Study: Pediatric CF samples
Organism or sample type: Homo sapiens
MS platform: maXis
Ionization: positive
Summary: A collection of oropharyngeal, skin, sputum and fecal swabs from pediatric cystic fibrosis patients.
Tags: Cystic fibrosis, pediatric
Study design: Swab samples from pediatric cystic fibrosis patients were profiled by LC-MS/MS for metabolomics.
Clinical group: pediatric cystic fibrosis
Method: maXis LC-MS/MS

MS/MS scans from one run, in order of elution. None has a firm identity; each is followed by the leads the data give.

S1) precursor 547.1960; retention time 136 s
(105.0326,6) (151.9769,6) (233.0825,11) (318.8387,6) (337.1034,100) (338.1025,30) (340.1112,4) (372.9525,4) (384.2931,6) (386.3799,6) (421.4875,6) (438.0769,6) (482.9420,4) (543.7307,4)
Ranked ion formulas (unconfirmed): C26H36NaO9S+ (score 0.08, explains 50%).

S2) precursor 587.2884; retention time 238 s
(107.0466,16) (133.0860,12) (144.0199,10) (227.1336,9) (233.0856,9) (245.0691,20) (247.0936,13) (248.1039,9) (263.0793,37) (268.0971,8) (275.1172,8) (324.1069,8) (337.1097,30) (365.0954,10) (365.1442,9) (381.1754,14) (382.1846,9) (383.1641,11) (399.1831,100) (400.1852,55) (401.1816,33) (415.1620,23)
Low-mass fragments fit 133.0860 C6H13O3+.

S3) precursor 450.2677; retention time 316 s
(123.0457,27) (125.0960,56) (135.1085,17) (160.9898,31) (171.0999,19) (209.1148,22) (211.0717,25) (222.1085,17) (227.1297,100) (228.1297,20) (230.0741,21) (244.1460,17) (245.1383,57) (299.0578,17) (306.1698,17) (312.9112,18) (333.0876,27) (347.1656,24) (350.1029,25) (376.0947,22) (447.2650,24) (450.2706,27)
Ion formula probably C21H40NO9+. A better scan would help confirm this.

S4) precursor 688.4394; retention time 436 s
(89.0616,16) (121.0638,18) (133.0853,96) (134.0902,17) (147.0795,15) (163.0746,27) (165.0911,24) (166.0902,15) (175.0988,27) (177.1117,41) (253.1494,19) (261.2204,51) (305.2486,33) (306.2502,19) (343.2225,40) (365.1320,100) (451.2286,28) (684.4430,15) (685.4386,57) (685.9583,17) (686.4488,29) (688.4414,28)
Low-mass fragments fit 165.0911 C10H13O2+.

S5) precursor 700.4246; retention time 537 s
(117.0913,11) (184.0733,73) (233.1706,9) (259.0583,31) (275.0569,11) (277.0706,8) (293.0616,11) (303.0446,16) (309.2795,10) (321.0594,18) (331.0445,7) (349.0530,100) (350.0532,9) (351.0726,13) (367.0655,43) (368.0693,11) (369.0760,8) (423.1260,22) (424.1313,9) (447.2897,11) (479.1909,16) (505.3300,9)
Low-mass fragments fit 117.0913 C6H13O2+.

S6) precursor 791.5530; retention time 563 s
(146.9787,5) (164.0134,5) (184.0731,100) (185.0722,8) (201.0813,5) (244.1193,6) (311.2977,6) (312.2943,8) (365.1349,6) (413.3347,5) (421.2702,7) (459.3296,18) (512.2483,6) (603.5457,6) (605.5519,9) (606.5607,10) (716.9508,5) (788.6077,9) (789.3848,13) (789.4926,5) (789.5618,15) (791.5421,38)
Tentatively the lipid PS 35:2 (C41H76NO10P, [M+NH4]+).
Annotated peaks: 459.3296 C25H47O7+ | 413.3347 C23H45N2O4+ | 184.0731 C5H15NO4P+

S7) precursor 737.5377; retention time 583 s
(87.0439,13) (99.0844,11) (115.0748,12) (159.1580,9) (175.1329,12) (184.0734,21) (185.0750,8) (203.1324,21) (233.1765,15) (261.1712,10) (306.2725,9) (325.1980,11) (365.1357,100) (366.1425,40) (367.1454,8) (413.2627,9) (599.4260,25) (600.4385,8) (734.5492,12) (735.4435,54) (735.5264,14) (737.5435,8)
Low-mass fragments fit 87.0439 C4H7O2+.

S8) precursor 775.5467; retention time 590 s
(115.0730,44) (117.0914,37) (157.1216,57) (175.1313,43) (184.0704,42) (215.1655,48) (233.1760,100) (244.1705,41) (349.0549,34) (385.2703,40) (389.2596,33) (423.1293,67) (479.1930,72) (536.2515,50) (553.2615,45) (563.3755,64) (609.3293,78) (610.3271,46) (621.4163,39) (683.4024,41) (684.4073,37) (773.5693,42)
Low-mass fragments fit 117.0914 C6H13O2+.

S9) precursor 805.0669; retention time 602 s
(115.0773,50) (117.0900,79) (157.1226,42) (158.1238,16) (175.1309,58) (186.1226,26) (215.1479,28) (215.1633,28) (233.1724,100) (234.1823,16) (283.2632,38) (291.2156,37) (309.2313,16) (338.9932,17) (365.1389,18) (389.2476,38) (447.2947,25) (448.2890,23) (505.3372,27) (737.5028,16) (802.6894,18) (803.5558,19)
Low-mass fragments fit 157.1226 C9H17O2+.

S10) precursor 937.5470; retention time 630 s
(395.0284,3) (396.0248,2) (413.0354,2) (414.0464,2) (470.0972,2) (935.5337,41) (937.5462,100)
Ion formula probably C49H78N4NaO12+.

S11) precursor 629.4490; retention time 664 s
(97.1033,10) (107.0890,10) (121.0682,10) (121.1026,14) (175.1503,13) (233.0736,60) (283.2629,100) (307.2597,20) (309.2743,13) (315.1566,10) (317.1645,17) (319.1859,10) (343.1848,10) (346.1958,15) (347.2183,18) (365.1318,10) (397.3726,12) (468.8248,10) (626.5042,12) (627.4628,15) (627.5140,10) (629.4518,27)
Unknown.

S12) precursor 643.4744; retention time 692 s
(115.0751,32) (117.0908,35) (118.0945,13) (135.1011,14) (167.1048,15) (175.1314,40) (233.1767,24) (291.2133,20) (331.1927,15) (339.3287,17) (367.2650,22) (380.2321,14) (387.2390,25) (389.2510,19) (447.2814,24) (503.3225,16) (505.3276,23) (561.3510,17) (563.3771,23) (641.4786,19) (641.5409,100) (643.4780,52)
Low-mass fragments fit 135.1011 C6H15O3+, 117.0908 C6H13O2+, 115.0751 C6H11O2+.

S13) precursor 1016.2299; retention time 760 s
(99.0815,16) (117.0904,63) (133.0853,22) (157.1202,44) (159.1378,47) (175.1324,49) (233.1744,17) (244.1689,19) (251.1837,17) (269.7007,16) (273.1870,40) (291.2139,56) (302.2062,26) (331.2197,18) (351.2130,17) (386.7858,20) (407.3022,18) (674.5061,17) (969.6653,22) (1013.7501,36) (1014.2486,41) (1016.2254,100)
Low-mass fragments fit 159.1378 C9H19O2+.
